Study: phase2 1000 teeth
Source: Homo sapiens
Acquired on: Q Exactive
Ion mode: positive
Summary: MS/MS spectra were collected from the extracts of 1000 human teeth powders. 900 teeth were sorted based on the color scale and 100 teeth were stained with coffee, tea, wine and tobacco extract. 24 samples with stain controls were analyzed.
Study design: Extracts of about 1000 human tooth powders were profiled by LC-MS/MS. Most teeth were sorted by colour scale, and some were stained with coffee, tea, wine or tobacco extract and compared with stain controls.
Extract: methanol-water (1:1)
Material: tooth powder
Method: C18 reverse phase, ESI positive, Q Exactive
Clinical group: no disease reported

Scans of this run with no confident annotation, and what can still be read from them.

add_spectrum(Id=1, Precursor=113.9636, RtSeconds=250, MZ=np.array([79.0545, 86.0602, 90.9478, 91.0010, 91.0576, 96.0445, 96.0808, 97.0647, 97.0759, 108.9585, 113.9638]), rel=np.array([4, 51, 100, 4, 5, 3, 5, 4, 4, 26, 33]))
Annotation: Formula: undetermined. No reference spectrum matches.

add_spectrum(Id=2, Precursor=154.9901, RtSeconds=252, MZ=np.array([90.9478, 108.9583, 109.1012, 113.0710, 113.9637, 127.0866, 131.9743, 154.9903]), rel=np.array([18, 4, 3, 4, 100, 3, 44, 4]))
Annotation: Reads as inorganic or metal-containing ion. Confidence 0.80.

add_spectrum(Id=3, Precursor=279.2314, RtSeconds=253, MZ=np.array([80.9480, 81.0701, 93.0700, 95.0856, 107.0855, 109.1012, 121.1011, 123.1169, 127.1116, 135.1168, 149.0234, 219.0569, 261.2209, 279.2317]), rel=np.array([14, 49, 13, 46, 14, 28, 15, 11, 13, 14, 100, 9, 13, 47]), ion=["", "C6H9+", "C7H9+", "C7H11+", "C8H11+", "C8H13+", "C9H13+", "C9H15+", "C8H15O+", "C10H15+", "", "", "C18H29O+ (H2O lost)", "C18H31O2+ precursor"])
Annotation: The ion is C18H31O2+. Class: Fatty Acyls. Confidence 1.00.

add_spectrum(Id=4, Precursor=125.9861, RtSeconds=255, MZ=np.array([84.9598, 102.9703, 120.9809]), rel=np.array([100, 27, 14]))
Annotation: Probably not a sample metabolite as such: calcium adduct ion, CaC3H4NO2+. Confidence 0.65.

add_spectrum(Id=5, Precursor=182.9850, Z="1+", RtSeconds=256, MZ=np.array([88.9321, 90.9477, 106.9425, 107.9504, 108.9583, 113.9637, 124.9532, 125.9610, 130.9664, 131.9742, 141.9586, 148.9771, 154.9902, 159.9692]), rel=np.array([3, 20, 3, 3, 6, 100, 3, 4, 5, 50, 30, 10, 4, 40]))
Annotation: Probably not a sample metabolite as such: iron adduct ion, FeC5H7N2O2+. Confidence 0.91.

add_spectrum(Id=6, Precursor=329.2141, Z="1+", RtSeconds=257, MZ=np.array([81.0701, 87.0264, 93.0699, 95.0856, 107.0856, 109.1013, 113.0420, 115.0577, 121.1012, 141.0735, 155.0890, 293.1919, 311.2036, 329.2146]), rel=np.array([13, 11, 9, 10, 9, 7, 6, 10, 7, 5, 7, 8, 100, 13]), ion=["C6H9+", "C4H7S+", "C7H9+", "C7H11+", "C8H11+", "C8H13+", "C6H9S+", "C6H11S+", "C9H13+", "C8H13S+", "C9H15S+", "", "C18H31O2S+ (H2O lost)", "C18H33O3S+ precursor"])
Annotation: Best ion formula, uncertain: C18H33O3S+. Confidence 0.76.

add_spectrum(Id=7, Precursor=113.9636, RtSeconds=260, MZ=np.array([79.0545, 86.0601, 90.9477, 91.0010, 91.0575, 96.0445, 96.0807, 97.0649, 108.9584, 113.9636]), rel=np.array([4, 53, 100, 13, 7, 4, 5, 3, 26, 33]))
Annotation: Formula: undetermined. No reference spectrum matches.

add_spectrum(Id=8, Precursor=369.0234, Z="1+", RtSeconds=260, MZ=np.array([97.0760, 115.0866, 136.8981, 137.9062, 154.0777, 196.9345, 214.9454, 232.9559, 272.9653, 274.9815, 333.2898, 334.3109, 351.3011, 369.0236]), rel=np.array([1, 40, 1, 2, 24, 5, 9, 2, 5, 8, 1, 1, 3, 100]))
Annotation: By mass alone: 115.0866 C5H11N2O+. Formula candidates: C14H14ClN4O2S2+ (73% of fragment height). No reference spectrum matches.
